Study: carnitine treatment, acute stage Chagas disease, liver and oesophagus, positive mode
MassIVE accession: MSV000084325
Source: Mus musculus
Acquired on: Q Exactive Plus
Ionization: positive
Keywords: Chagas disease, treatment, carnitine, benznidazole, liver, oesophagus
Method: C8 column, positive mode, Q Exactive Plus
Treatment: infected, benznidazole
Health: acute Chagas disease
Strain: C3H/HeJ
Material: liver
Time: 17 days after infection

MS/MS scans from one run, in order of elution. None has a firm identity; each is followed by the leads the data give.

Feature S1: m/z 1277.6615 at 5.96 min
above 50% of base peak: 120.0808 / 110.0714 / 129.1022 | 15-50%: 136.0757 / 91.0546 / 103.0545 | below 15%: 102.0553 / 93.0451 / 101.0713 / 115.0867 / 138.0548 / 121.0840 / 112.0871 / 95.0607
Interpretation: Small ions: 120.0808 C8H10N+, 115.0867 C5H11N2O+, 112.0871 C5H10N3+, 110.0714 C5H8N3+, 103.0545 C8H7+, 102.0553 C4H8NO2+, 101.0713 C4H9N2O+, 95.0607 C5H7N2+, 93.0451 C5H5N2+, 91.0546 C7H7+. Often a marker: 120.0808 (phenylalanine immonium), 110.0714 (histidine immonium), 91.0546 (benzyl or tropylium); isomers are possible.

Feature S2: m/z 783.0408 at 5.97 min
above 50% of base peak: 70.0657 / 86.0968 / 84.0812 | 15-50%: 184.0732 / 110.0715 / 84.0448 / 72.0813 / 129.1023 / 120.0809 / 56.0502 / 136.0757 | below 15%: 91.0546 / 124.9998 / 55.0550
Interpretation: Small ions: 120.0809 C8H10N+, 110.0715 C5H8N3+, 91.0546 C7H7+, 86.0968 C5H12N+, 84.0812 C5H10N+, 84.0448 C4H6NO+, 72.0813 C4H10N+, 70.0657 C4H8N+, 56.0502 C3H6N+, 55.0550 C4H7+. Often a marker: 120.0809 (phenylalanine immonium), 110.0715 (histidine immonium), 84.0812 (lysine or pipecolate immonium); isomers are possible.

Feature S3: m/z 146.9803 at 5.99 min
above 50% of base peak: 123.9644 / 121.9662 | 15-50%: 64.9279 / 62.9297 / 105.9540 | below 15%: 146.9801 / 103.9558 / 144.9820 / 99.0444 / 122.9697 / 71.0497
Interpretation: Likely inorganic or metal-containing ion.

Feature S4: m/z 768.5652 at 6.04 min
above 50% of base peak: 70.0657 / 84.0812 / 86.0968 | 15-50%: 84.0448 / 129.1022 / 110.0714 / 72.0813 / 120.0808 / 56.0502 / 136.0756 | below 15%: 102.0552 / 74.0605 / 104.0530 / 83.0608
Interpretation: Small ions: 120.0808 C8H10N+, 110.0714 C5H8N3+, 102.0552 C4H8NO2+, 86.0968 C5H12N+, 84.0812 C5H10N+, 84.0448 C4H6NO+, 83.0608 C4H7N2+, 74.0605 C3H8NO+, 72.0813 C4H10N+, 70.0657 C4H8N+, 56.0502 C3H6N+. Often a marker: 120.0808 (phenylalanine immonium), 110.0714 (histidine immonium), 86.0968 (leucine or isoleucine immonium); isomers are possible.

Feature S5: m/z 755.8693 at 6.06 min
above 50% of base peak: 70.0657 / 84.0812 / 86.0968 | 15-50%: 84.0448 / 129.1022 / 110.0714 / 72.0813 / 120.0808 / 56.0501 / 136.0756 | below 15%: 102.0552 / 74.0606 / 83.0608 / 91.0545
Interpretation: Small ions: 120.0808 C8H10N+, 110.0714 C5H8N3+, 102.0552 C4H8NO2+, 91.0545 C7H7+, 86.0968 C5H12N+, 84.0812 C5H10N+, 84.0448 C4H6NO+, 83.0608 C4H7N2+, 74.0606 C3H8NO+, 72.0813 C4H10N+, 70.0657 C4H8N+, 56.0501 C3H6N+. Often a marker: 120.0808 (phenylalanine immonium), 110.0714 (histidine immonium), 86.0968 (leucine or isoleucine immonium); isomers are possible.

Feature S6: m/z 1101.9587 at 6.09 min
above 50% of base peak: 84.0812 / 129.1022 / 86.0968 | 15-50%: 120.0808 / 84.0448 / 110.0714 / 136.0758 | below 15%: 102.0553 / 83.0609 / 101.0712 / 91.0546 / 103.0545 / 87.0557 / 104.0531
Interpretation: Small ions: 136.0758 C8H10NO+, 120.0808 C8H10N+, 110.0714 C5H8N3+, 103.0545 C8H7+, 102.0553 C4H8NO2+, 101.0712 C4H9N2O+, 91.0546 C7H7+, 87.0557 C3H7N2O+, 86.0968 C5H12N+, 84.0812 C5H10N+, 84.0448 C4H6NO+, 83.0609 C4H7N2+. Often a marker: 136.0758 (tyrosine immonium), 120.0808 (phenylalanine immonium), 110.0714 (histidine immonium); isomers are possible.

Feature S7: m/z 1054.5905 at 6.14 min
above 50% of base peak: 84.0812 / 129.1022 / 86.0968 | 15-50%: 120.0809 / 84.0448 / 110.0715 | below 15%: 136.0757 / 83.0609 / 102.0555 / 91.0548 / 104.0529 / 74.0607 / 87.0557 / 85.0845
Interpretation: Small ions: 120.0809 C8H10N+, 110.0715 C5H8N3+, 102.0555 C4H8NO2+, 91.0548 C7H7+, 87.0557 C3H7N2O+, 86.0968 C5H12N+, 84.0812 C5H10N+, 84.0448 C4H6NO+, 83.0609 C4H7N2+, 74.0607 C3H8NO+. Often a marker: 120.0809 (phenylalanine immonium), 110.0715 (histidine immonium), 86.0968 (leucine or isoleucine immonium); isomers are possible.

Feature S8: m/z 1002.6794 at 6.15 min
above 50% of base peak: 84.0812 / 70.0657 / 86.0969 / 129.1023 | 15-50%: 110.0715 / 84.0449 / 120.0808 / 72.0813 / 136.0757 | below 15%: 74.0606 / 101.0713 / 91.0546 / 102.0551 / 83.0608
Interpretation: Small ions: 120.0808 C8H10N+, 110.0715 C5H8N3+, 102.0551 C4H8NO2+, 101.0713 C4H9N2O+, 91.0546 C7H7+, 86.0969 C5H12N+, 84.0812 C5H10N+, 84.0449 C4H6NO+, 83.0608 C4H7N2+, 74.0606 C3H8NO+, 72.0813 C4H10N+, 70.0657 C4H8N+. Often a marker: 120.0808 (phenylalanine immonium), 110.0715 (histidine immonium), 86.0969 (leucine or isoleucine immonium); isomers are possible.

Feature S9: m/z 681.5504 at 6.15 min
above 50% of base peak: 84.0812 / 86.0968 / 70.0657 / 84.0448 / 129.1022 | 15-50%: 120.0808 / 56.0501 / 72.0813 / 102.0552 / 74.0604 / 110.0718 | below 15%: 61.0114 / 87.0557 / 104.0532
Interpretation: Small ions: 120.0808 C8H10N+, 102.0552 C4H8NO2+, 87.0557 C3H7N2O+, 86.0968 C5H12N+, 84.0812 C5H10N+, 84.0448 C4H6NO+, 74.0604 C3H8NO+, 72.0813 C4H10N+, 70.0657 C4H8N+, 56.0501 C3H6N+. Often a marker: 120.0808 (phenylalanine immonium), 86.0968 (leucine or isoleucine immonium), 84.0812 (lysine or pipecolate immonium); isomers are possible.

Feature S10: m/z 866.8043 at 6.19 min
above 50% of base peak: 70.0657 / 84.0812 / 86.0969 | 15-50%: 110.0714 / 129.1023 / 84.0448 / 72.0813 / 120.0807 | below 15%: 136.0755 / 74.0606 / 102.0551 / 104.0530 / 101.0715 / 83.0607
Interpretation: Small ions: 120.0807 C8H10N+, 110.0714 C5H8N3+, 102.0551 C4H8NO2+, 86.0969 C5H12N+, 84.0812 C5H10N+, 84.0448 C4H6NO+, 74.0606 C3H8NO+, 72.0813 C4H10N+, 70.0657 C4H8N+. Often a marker: 120.0807 (phenylalanine immonium), 110.0714 (histidine immonium), 86.0969 (leucine or isoleucine immonium); isomers are possible.

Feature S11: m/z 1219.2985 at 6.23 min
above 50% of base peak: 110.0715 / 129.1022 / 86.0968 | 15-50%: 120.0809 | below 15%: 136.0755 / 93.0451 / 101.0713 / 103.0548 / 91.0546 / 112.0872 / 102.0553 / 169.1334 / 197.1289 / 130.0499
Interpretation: Small ions: 120.0809 C8H10N+, 112.0872 C5H10N3+, 110.0715 C5H8N3+, 103.0548 C8H7+, 101.0713 C4H9N2O+, 93.0451 C5H5N2+, 91.0546 C7H7+, 86.0968 C5H12N+. Often a marker: 120.0809 (phenylalanine immonium), 110.0715 (histidine immonium), 86.0968 (leucine or isoleucine immonium); isomers are possible.

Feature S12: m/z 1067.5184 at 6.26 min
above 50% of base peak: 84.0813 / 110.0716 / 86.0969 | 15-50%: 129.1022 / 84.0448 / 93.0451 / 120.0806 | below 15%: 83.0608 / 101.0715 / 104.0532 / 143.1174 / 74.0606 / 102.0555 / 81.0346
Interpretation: Small ions: 120.0806 C8H10N+, 110.0716 C5H8N3+, 102.0555 C4H8NO2+, 101.0715 C4H9N2O+, 93.0451 C5H5N2+, 86.0969 C5H12N+, 84.0813 C5H10N+, 84.0448 C4H6NO+, 83.0608 C4H7N2+, 74.0606 C3H8NO+. Often a marker: 120.0806 (phenylalanine immonium), 110.0716 (histidine immonium), 86.0969 (leucine or isoleucine immonium); isomers are possible.

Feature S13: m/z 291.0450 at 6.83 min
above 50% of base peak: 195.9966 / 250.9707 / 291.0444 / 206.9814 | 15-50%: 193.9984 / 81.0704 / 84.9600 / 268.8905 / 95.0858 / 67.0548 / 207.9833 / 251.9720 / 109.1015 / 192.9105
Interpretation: Small ions: 81.0704 C6H9+, 67.0548 C5H7+.

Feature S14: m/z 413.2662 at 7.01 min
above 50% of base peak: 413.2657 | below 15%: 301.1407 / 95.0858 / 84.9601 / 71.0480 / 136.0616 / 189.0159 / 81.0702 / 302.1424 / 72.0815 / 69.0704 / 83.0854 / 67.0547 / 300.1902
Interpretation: Likely formula C24H38O4 ([M+Na]+, ion C24H38NaO4+). Class: Benzene and substituted derivatives.
Fragment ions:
  m/z 67.0547 C5H7+
  m/z 69.0704 C5H9+
  m/z 81.0702 C6H9+
  m/z 83.0854 C6H11+
  m/z 95.0858 C7H11+
  m/z 189.0159 C8H6NaO4+
  m/z 301.1407 C16H22NaO4+ loss of C8H16
  m/z 413.2657 C24H38NaO4+ (precursor)
Chance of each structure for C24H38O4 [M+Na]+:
  Dioctyl Phthalate, CCCCCCCCOC(=O)c1ccccc1C(=O)OCCCCCCCC 0.34
  Diisooctyl phthalate, CC(C)CCCCCOC(=O)c1ccccc1C(=O)OCCCCCC(C)C 0.05
  none of these 0.61
